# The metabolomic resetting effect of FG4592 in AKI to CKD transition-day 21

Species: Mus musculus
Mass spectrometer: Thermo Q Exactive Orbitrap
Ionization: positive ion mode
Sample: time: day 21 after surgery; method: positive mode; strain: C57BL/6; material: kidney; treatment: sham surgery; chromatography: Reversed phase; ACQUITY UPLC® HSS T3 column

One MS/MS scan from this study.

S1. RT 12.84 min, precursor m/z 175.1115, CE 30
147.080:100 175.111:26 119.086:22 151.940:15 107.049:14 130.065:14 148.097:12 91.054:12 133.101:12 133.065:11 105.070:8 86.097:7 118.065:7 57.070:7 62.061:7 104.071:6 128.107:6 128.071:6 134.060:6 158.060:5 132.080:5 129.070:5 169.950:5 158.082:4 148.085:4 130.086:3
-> Neutral losses: C2H4 to 147.080, C2H2O to 133.101, C3H6 to 133.065, C5H8 to 107.049. Assigned ions: 147.080 C10H11O+, 133.101 C10H13+, 133.065 C9H9O+, 119.086 C9H11+, 107.049 C7H7O+, 91.054 C7H7+. Best ion formula, uncertain: C12H15O+.
